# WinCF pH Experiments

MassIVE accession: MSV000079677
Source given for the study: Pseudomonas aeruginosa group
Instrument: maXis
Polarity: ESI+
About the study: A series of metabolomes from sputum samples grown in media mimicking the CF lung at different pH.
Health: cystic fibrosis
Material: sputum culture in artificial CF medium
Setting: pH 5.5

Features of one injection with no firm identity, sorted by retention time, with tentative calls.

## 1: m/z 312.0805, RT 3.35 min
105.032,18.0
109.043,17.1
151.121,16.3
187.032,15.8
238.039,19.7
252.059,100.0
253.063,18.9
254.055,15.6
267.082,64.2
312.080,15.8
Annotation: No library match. Formula: undetermined. Losses from the precursor: C2H4O2 to 252.059.

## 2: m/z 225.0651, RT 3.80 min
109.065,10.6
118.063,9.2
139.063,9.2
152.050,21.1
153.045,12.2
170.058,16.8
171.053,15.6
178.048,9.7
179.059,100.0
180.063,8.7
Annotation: Ion formula C13H9N2O2+; adduct and structure open. This scan alone may not settle the call.

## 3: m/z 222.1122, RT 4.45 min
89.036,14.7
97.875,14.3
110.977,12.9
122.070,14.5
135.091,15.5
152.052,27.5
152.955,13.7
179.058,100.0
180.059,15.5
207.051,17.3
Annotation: Ion C12H16NO3+, likely [M+H]+ of C12H15NO3; structure open. Much of the strong signal is not assigned to this ion.

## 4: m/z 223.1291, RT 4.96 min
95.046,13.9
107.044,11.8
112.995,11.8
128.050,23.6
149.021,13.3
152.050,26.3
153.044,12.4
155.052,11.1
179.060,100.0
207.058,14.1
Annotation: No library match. Formula: undetermined.

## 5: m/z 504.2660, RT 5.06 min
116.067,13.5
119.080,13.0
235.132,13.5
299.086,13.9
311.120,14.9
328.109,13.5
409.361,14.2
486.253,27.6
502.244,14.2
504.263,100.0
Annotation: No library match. Formula: undetermined. Losses from the precursor: H2O to 486.253.

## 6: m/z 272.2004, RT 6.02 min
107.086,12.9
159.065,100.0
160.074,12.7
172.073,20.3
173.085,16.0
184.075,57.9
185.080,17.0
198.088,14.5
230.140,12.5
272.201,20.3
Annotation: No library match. Formula: undetermined. Fragments with one fitting formula: 107.086 C8H11+.

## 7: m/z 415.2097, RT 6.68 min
103.037,20.6
107.049,15.6 = C7H7O+
108.090,33.2
115.049,16.4
119.083,100.0
133.062,44.2 = C7H10NaO+
135.077,15.4 = C7H12NaO+
140.078,16.1
149.131,16.8 = C11H17+
257.285,16.6
Annotation: Tentative composition C22H32NaO6+.

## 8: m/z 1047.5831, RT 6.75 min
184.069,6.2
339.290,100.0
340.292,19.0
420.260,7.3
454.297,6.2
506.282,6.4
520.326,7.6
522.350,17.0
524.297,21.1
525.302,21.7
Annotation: Tentative composition C48H93N2O18P2+. Another ion of the same compound would help confirm this.

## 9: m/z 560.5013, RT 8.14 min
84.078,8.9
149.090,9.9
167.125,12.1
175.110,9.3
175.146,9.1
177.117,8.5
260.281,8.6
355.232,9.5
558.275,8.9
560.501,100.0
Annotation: Ion formula C34H67NNaO3+; adduct and structure open. Another ion of the same compound would help confirm this.

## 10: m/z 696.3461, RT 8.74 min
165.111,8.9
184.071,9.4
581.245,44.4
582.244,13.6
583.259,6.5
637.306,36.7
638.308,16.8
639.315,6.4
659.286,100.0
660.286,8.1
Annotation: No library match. Formula: undetermined.

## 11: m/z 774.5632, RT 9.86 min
184.072,100.0
184.128,9.4
185.075,8.3
252.268,12.2 = C17H34N+
264.268,40.3 = C18H34N+
266.274,7.4
574.554,15.0 = C38H72NO2+
632.563,11.3 = C40H74NO4+
633.575,10.5
756.568,10.5
Annotation: A weak lead: PC 34:2;O, C42H80NO9P, [M+H]+.

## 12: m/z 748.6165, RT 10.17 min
109.101,4.1 = C8H13+
184.073,100.0
264.266,5.4
339.287,5.6
603.533,5.3 = C39H71O4+
605.544,26.5
605.591,5.3
606.547,14.0
746.597,4.7
748.620,7.1 = C42H87NO7P+ (precursor)
Annotation: Ion C42H87NO7P+, likely [M+H]+ of C42H86NO7P; structure open. Class: Glycerophospholipids. This scan alone may not settle the call.

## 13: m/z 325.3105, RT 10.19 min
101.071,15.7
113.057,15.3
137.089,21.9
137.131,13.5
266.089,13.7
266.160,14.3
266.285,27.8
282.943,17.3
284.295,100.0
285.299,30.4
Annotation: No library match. Formula: undetermined. Fragments with one fitting formula: 101.071 C4H9N2O+.

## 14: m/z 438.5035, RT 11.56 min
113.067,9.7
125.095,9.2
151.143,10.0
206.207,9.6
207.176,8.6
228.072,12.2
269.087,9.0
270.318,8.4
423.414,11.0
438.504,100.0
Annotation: Tentative composition C30H64N+.

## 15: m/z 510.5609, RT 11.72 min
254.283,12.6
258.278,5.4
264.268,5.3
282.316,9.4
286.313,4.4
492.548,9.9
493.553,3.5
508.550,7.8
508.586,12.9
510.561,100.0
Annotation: Tentative composition C34H72NO+. This scan alone may not settle the call.

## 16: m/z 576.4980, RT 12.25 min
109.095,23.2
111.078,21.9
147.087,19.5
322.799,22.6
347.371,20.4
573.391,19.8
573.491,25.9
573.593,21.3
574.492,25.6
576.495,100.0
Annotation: Ion formula C34H67NNaO4+; adduct and structure open. Another ion of the same compound would help confirm this.

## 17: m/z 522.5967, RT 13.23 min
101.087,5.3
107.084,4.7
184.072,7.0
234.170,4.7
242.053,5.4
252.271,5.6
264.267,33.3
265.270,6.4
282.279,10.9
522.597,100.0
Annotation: Tentative composition C36H76N+.
